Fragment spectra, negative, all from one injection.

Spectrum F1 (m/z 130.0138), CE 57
72.008	35 C2H2NO2- (C2H2O2 lost)
100.003	100 C3H2NO3- (CH2O lost)
104.005	14
110.007	11
130.014	14 C4H4NO4- precursor
Call: C4H4NO4-; most likely C4H5NO4 as [M-H]-. No structure assigned. The spectrum may be mixed. Eluted at 146 s.

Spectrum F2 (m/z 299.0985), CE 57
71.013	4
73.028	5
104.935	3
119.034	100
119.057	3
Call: Mass differences fit C6H12O6 to 119.034. Eluted at 144 s.

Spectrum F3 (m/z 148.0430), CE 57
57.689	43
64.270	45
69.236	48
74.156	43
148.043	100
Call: Tentative composition C5H10NO2S-. A better scan would help confirm this. Some main peaks are unassigned, so the spectrum may be mixed. Eluted at 146 s.

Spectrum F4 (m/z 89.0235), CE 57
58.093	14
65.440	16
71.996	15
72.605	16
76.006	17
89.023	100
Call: Tentative composition C3H5O3-. A better scan would help confirm this. Eluted at 145 s.

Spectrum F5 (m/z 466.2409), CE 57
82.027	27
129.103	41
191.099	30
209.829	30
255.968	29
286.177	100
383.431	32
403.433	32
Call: Tentative composition C17H41NO11P-. This ion alone may not settle the call. Some main peaks are unassigned, so the spectrum may be mixed. Eluted at 146 s.

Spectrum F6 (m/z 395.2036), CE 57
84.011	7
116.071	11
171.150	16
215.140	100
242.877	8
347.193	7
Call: Mass differences fit C6H12O6 to 215.140. Eluted at 145 s.

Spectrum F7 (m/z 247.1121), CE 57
84.045	1 C4H6NO- (C6H13NO2S lost)
108.074	1
127.087	1 C6H11N2O- (C4H8O2S lost)
141.103	9 C7H13N2O- (C3H6O2S lost)
148.043	5 C5H10NO2S- (C5H9NO lost)
155.118	6 C8H15N2O- (C2H4O2S lost)
199.109	19 C9H15N2O3- (CH4S lost)
203.122	2 C9H19N2OS- (CO2 lost)
247.112	100 C10H19N2O3S- precursor
Call: [M-H]- of C10H20N2O3S; probably CSCCC(NC(=O)C(N)C(C)C)C(=O)O or a near isomer. Eluted at 143 s.
Ranked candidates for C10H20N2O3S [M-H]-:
CSCCC(NC(=O)C(N)C(C)C)C(=O)O: 0.84
none of these: 0.16

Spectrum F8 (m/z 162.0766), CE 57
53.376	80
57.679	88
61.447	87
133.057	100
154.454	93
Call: Tentative composition C6H12NO4-. This ion alone may not settle the call. Some main peaks are unassigned, so the spectrum may be mixed. Eluted at 144 s.

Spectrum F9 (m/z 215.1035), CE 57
59.013	9 C2H3O2- (C7H12N2O2 lost)
71.013	10 C3H3O2- (C6H12N2O2 lost)
74.024	30 C2H4NO2- (C7H11NO2 lost)
89.023	17 C3H5O3- (C6H10N2O lost)
114.092	37 C6H12NO- (C3H3NO3 lost)
116.071	13 C5H10NO2- (C4H5NO2 lost)
158.081	9 C7H12NO3- (C2H3NO lost)
171.077	17 C7H11N2O3- (C2H4O lost)
171.150	15
215.104	100 C9H15N2O4- precursor
Call: C9H15N2O4-; most likely C9H16N2O4 as [M-H]-. No structure assigned. The spectrum may be mixed. Eluted at 144 s.

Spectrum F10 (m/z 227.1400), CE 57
82.066	3 C5H8N- (C6H11NO3 lost)
112.076	3 C6H10NO- (C5H9NO2 lost)
113.035	5 C4H5N2O2- (C7H14O lost)
114.055	31 C5H8NO2- (C6H11NO lost)
183.150	4 C10H19N2O- (CO2 lost)
227.140	100 C11H19N2O3- precursor
Call: [M-H]- of C11H20N2O3; probably Leucylproline, CC(C)CC(N)C(=O)N1CCCC1C(=O)O or a near isomer. Eluted at 144 s.
Ranked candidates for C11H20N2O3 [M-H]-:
Leucylproline, CC(C)CC(N)C(=O)N1CCCC1C(=O)O: 0.74
H-Ile-Pro-OH, CCC(C)C(N)C(=O)N1CCCC1C(=O)O: 0.08
none of these: 0.18

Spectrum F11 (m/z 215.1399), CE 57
71.013	1 C3H3O2- (C7H16N2O lost)
74.024	2 C2H4NO2- (C8H15NO lost)
89.023	2 C3H5O3- (C7H14N2 lost)
114.092	2 C6H12NO- (C4H7NO2 lost)
115.087	1 C5H11N2O- (C5H8O2 lost)
116.071	16 C5H10NO2- (C5H9NO lost)
171.077	2 C7H11N2O3- (C3H8 lost)
171.150	22 C9H19N2O- (CO2 lost)
179.056	1
215.140	100 C10H19N2O3- precursor
Call: [M-H]- of C10H20N2O3; a weak lead is Valylvaline, CC(C)C(N)C(=O)NC(C(=O)O)C(C)C or something close to it. Eluted at 145 s.
Ranked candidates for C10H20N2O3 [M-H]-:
Valylvaline, CC(C)C(N)C(=O)NC(C(=O)O)C(C)C: 0.54
2-(5-aminopentanoylamino)-3-methylbutanoic acid, CC(C)C(NC(=O)CCCCN)C(=O)O: 0.08
3-methyl-2-[[2-(propan-2-ylamino)acetyl]amino]butanoic acid, CC(C)NCC(=O)NC(C(=O)O)C(C)C: 0.03
none of these: 0.35

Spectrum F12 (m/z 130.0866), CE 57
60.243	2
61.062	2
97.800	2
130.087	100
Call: Tentative composition C6H12NO2-. Possibly formed in the source. Eluted at 143 s.

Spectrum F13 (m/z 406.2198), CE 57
50.663	15
54.594	20
64.830	17
75.611	15
119.034	53 C4H7O4-
134.817	18
167.666	19
277.263	17
286.177	100 C11H29NO5P- (C4H8O4 lost)
Call: Tentative composition C15H37NO9P-. A better scan would help confirm this. Eluted at 145 s.

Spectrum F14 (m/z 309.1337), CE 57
73.040	10 C2H5N2O-
81.045	4 C4H5N2-
169.097	5 C8H13N2O2- (C3H9ClN2O2 lost)
186.125	22
225.112	5 C7H18ClN4O2- (C4H4O2 lost)
225.136	11
243.147	40 C10H19N4O3- (CH3ClO lost)
273.157	100 C11H21N4O4- (HCl lost)
309.136	6
Call: C11H22ClN4O4-; most likely C11H22N4O4 as [M+Cl]-. No structure assigned. Eluted at 143 s.
Ranked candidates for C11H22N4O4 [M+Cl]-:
CC(C)CC(NC(=O)C(N)CO)C(=O)NCC(N)=O: 0.15
CCC(C)C(NC(=O)C(N)CO)C(=O)NCC(N)=O (in silico): 0.06
none of these: 0.79

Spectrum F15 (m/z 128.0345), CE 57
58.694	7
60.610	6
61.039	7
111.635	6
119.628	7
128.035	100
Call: The ion is C5H6NO3-. A better scan would help confirm this. Eluted at 144 s.

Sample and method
Mass spectrometer: Thermo Q Exactive HF hybrid Orbitrap
Preparation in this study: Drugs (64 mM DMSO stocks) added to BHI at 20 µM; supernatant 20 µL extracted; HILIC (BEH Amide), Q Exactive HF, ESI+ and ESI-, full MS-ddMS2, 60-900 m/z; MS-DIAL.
Treatment: Mirtazapine
Medium: Brain Heart Infusion
Dose: 20 µM
Run type: medium control
Material: bacterial growth medium
Study: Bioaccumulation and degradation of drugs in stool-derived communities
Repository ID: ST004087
